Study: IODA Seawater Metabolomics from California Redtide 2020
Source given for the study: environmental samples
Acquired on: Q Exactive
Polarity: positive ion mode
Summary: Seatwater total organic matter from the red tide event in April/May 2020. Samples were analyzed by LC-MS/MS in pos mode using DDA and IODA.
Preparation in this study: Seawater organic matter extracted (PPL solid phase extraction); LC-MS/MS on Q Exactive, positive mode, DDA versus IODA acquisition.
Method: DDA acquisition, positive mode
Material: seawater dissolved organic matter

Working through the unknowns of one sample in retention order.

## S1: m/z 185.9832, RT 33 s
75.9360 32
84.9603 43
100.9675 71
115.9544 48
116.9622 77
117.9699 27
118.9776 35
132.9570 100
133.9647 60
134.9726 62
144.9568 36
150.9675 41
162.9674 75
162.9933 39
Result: Likely inorganic or metal-containing ion. (p = 0.80)

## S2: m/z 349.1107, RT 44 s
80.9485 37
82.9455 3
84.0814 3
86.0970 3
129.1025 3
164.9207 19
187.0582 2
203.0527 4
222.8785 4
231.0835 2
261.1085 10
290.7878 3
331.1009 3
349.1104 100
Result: By mass alone: 129.1025 C6H13N2O+, 86.0970 C5H12N+, 84.0814 C5H10N+. Formula: undetermined. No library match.

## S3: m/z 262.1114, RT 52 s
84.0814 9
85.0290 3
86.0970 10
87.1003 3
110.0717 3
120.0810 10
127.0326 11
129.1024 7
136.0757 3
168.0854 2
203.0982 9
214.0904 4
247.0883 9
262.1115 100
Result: Ion C10H17N2O6+, likely [M+H]+ of C10H16N2O6; structure open. What was isolated is the M+1 isotope of that ion. (p = 0.89)

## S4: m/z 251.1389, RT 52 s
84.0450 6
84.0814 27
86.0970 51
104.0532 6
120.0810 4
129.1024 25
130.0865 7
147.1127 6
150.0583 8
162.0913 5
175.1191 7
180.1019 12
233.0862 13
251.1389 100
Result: Ion C13H19N2O3+, likely [M+H]+ of C13H18N2O3; structure open. Class: Carboxylic acids and derivatives. (p = 0.82).
Fragment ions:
  84.0450 C4H6NO+
  84.0814 C5H10N+
  86.0970 C5H12N+
  120.0810 C8H10N+
  129.1024 C6H13N2O+
  130.0865 C6H12NO2+
  147.1127 C6H15N2O2+
  162.0913 C10H12NO+
  180.1019 C10H14NO2+
  251.1389 precursor

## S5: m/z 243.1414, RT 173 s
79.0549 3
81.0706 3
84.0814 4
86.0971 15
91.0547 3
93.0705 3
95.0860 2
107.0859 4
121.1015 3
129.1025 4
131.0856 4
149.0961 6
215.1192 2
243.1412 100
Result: By mass alone: 129.1025 C6H13N2O+, 107.0859 C8H11+, 95.0860 C7H11+, 93.0705 C7H9+. Formula: undetermined. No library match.

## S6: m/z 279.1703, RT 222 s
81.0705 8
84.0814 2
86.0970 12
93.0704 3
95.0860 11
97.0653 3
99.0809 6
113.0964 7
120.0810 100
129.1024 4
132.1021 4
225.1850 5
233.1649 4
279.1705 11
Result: [M+H]+ of C15H22N2O3; a weak lead is H-Phe-Leu-OH, CC(C)CC(NC(=O)C(N)Cc1ccccc1)C(=O)O or something close to it. (p = 0.52).
Fragment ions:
  81.0705 C6H9+
  86.0970 C5H12N+
  95.0860 C7H11+
  99.0809 C6H11O+
  113.0964 C7H13O+
  120.0810 C8H10N+
  132.1021 C6H14NO2+
  233.1649 C14H21N2O+
  279.1705 precursor

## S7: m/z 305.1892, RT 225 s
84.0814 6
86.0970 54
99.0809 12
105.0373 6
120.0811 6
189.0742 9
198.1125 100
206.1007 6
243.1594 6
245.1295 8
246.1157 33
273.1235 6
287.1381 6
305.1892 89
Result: Mass differences fit C3H9N to 246.1157. By mass alone: 99.0809 C6H11O+, 86.0970 C5H12N+, 84.0814 C5H10N+. Commonly read as 86.0970 (leucine or isoleucine immonium), though other structures fit. Tentative formulas, best first: C14H29N2O3S+ (score 0.37, explains 68%). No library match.

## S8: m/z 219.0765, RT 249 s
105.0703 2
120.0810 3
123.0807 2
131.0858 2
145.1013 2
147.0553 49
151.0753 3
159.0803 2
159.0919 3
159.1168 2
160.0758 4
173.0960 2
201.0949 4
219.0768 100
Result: [M+H]+ of C11H10N2O3; a weak lead is O=C(O)CCn1cnc2ccccc2c1=O or something close to it. (p = 0.53).
Ranked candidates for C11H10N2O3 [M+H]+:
  O=C(O)CCn1cnc2ccccc2c1=O, p=0.13
  none of these, p=0.87
Fragment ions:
  120.0810 C8H10N+
  123.0807 C8H11O+
  147.0553 C8H7N2O+
  151.0753 C9H11O2+
  160.0758 C10H10NO+
  219.0768 precursor
